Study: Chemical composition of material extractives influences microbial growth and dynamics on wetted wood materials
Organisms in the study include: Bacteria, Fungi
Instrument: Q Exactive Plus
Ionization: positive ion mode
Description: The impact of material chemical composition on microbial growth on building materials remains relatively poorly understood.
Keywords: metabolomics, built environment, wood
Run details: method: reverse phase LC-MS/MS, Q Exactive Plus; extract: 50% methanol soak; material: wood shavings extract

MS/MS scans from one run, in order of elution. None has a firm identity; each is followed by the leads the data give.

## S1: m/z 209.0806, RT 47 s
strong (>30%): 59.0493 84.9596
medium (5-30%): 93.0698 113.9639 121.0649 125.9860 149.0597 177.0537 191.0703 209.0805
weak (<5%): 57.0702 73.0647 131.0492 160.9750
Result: Ion formula C11H13O4+; adduct and structure open. Some main peaks are unassigned, so the spectrum may be mixed.

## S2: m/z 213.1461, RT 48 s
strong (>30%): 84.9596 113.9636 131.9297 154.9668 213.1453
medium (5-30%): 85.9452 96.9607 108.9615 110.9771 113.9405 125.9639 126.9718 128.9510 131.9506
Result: Best ion formula, uncertain: C10H22NaO3+. This ion alone may not settle the call. Some main peaks are unassigned, so the spectrum may be mixed.

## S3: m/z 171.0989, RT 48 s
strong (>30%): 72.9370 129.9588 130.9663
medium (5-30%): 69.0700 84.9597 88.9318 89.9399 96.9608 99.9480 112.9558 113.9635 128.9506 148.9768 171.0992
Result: No confident match or formula.

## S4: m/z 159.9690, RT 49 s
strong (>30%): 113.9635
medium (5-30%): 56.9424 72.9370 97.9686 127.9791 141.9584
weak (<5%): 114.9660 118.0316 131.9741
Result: Reads as inorganic or metal-containing ion.

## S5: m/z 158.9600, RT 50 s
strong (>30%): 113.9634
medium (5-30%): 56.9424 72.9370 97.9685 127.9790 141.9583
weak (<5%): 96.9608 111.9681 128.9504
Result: Reads as inorganic or metal-containing ion.

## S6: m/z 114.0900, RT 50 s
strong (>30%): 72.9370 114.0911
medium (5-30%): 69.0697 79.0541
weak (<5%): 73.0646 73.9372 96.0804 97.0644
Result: Neutral losses: CH3NO to 69.0697. By mass alone: 96.0804 C6H10N+, 69.0697 C5H9+.

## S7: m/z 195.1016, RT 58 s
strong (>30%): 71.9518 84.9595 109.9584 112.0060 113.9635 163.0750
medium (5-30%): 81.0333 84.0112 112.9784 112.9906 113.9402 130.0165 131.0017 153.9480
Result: C11H15O3+; most likely C11H14O3 as [M+H]+. No structure assigned. Some main peaks are unassigned, so the spectrum may be mixed.

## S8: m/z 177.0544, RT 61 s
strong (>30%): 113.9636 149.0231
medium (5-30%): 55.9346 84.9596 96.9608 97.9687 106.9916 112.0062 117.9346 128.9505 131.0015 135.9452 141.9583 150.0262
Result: Tentatively Monoethyl phthalate, CCOC(=O)c1ccccc1C(=O)O (C10H10O4, [M+H-H2O]+). Some main peaks are unassigned, so the spectrum may be mixed.

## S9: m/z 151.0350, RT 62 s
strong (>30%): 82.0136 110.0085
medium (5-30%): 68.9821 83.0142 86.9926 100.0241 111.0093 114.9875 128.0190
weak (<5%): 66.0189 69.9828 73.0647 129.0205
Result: Candidate ion formulas, none certain: C3H7N2O5+, score 0.21.

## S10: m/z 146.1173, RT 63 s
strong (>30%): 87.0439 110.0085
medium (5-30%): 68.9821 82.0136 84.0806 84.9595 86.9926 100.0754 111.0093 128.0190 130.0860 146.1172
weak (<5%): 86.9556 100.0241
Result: Best ion formula, uncertain: C7H16NO2+. Some main peaks are unassigned, so the spectrum may be mixed.

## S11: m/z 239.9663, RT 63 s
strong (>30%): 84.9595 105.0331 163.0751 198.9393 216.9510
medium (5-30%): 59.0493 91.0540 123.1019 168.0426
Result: Reads as inorganic or metal-containing ion.

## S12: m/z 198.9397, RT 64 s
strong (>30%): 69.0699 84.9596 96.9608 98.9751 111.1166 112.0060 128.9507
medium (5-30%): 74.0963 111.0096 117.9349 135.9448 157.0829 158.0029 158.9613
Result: Not annotated.

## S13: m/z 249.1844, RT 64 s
strong (>30%): 161.0957 [C11H13O+ (C5H12O lost)]
medium (5-30%): 84.9594 104.1070 118.0776 [C9H10+•] 160.1247 162.0995 174.8998 190.9448
weak (<5%): 133.0647 146.0809 176.1190 184.8523 221.0452 230.8919
Result: C16H25O2+; most likely C16H24O2 as [M+H]+. No structure assigned.

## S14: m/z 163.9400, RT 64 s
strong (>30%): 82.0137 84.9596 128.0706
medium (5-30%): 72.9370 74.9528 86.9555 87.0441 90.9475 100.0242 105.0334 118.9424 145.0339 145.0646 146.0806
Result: Not annotated.

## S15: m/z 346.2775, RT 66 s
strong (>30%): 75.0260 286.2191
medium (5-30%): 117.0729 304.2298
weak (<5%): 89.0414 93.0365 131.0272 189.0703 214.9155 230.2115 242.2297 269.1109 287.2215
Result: Neutral losses: C3H6 to 304.2298. Candidate ion formulas, none certain: C19H40NO2S+, score 0.20.

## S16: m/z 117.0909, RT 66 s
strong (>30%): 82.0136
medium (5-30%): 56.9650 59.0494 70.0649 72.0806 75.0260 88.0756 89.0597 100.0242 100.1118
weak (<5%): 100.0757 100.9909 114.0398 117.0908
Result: C6H13O2+; most likely C6H12O2 as [M+H]+. No structure assigned. Some main peaks are unassigned, so the spectrum may be mixed.

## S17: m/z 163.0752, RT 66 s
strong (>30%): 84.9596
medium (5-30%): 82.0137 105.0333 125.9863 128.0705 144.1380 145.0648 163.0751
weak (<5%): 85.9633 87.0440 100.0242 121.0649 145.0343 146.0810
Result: Ion formula C10H11O2+; adduct and structure open. May be an in-source fragment. Some main peaks are unassigned, so the spectrum may be mixed.

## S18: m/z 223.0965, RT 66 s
strong (>30%): 149.0231 [C8H5O3+ (C4H10O lost)]
medium (5-30%): 97.9686 113.9636 141.9585 177.0547 [C10H9O3+ (C2H6O lost)]
weak (<5%): 150.0269
Result: Likely Diethyl phthalate, CCOC(=O)c1ccccc1C(=O)OCC or a close isomer (C12H14O4, [M+H]+).
Candidates for C12H14O4 [M+H]+, with the chance of each: Diethyl phthalate, CCOC(=O)c1ccccc1C(=O)OCC (0.48); none of these (0.52)

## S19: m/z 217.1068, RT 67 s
strong (>30%): 111.0438 [C6H7O2+] 155.0700 [C8H11O3+ (C2H6O2 lost)] 173.0807 [C8H13O4+ (C2H4O lost)] 217.1071 [C10H17O5+ (precursor)]
medium (5-30%): 69.0698 [C5H9+] 83.0490 [C5H7O+] 84.9597 101.0598 [C5H9O2+] 111.1169 [C8H15+] 199.0963 [C10H15O4+ (H2O lost)]
weak (<5%): 88.9528 89.0600 156.0722 174.0844
Result: Tentatively Lactone G (AA-DEG), O=C1CCCCC(=O)OCCOCCO1 or a related isomer (C10H16O5, [M+H]+).
Candidates, with the chance of each: Lactone G (AA-DEG), O=C1CCCCC(=O)OCCOCCO1 as [M+H]+ (0.33); bis(2-hydroxyethyl) hexanedioate, O=C(CCCCC(=O)OCCO)OCCO as [M+H-H2O]+ (0.07); 6-[2-(2-hydroxyethoxy)ethoxy]-6-oxohexanoic acid, O=C(O)CCCCC(=O)OCCOCCO as [M+H-H2O]+ (0.06); none of these (0.54)

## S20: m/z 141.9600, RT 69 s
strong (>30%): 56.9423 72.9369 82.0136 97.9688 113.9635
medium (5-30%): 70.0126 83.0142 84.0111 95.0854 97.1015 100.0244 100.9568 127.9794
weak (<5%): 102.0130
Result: No annotation.

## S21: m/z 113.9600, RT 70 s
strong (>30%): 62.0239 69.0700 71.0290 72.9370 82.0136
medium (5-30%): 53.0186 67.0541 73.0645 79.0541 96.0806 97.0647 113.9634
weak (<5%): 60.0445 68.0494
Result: No annotation.

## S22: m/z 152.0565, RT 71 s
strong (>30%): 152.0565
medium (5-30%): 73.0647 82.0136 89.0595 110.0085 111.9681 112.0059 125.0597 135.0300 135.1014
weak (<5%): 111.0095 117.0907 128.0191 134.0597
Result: Best ion formula, uncertain: C5H6N5O+.

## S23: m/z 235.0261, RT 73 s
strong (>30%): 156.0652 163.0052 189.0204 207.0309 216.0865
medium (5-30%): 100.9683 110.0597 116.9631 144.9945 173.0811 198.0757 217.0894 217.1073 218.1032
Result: Neutral losses: CO to 207.0309, CH2O2 to 189.0204.

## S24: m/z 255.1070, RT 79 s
strong (>30%): 57.0336 [C3H5O+] 76.0392 85.0282 [C4H5O2+] 124.0390
medium (5-30%): 69.0334 [C4H5O+] 73.0281 [C3H5O2+] 75.0440 [C3H7O2+] 93.0546 [C3H9O3+] 97.0283 [C5H5O2+] 109.0282 [C6H5O2+] 127.0388 [C6H7O3+] 174.9691 206.9958 216.9784
Result: C9H19O8+; most likely C9H18O8 as [M+H]+. No structure assigned.
Candidates for C9H18O8 [M+H]+, with the chance of each: OCC(O)COC1OC(CO)C(O)C(O)C1O (0.29); 2-(alpha-galactosyl)glycerol, OCC(CO)OC1OC(CO)C(O)C(O)C1O (0.23); OCC(CO)OC1(O)COC(CO)C(O)C1O (0.05); none of these (0.43)

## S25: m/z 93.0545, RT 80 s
strong (>30%): 57.0337 [C3H5O+ (2 H2O lost)] 75.0260
medium (5-30%): 71.0289 77.0385 91.0542
weak (<5%): 56.9647 82.0137
Result: Tentatively Glycerol, OCC(O)CO (C3H8O3, [M+H]+).
Candidates for C3H8O3 [M+H]+, with the chance of each: Glycerol, OCC(O)CO (0.67); propane-1,1,2-triol, CC(O)C(O)O (0.08); propane-1,2,2-triol, CC(O)(O)CO (0.03); none of these (0.22)

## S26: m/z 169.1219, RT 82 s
strong (>30%): 81.0699 [C6H9+ (C4H8O2 lost)] 93.0698 [C7H9+ (C3H8O2 lost)] 107.0854 [C8H11+ (C2H6O2 lost)] 109.1010 [C8H13+ (C2H4O2 lost)] 123.1168 [C9H15+ (CH2O2 lost)] 133.1009 [C10H13+ (2 H2O lost)] 152.0704
medium (5-30%): 69.0334 [C4H5O+] 91.0539 [C7H7+ (C3H10O2 lost)] 95.0854 [C7H11+ (C3H6O2 lost)] 109.0283 141.0542 151.1118 [C10H15O+ (H2O lost)] 154.0828
Result: C10H17O2+; most likely C10H16O2 as [M+H]+. No structure assigned.

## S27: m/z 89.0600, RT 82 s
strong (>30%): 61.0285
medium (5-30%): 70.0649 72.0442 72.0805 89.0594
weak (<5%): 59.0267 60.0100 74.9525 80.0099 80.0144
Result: Neutral losses: C2H4 to 61.0285. By mass alone: 61.0285 C2H5O2+.

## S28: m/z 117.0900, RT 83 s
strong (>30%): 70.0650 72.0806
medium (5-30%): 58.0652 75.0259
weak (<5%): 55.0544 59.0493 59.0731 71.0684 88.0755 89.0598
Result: By mass alone: 72.0806 C4H10N+, 70.0650 C4H8N+, 58.0652 C3H8N+. Commonly read as 70.0650 (proline immonium), though other structures fit.

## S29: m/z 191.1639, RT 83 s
strong (>30%): 59.0493 [C3H7O+]
medium (5-30%): 57.0701 [C4H9+] 105.9626 115.9553 128.0704 133.9659 146.0805 174.0548
weak (<5%): 73.0645 [C4H9O+] 101.0593 [C5H9O2+ (C5H14O lost)] 128.9503 132.0654 156.0655 162.9890
Result: C10H23O3+; most likely C10H22O3 as [M+H]+. No structure assigned. A better scan would help confirm this.
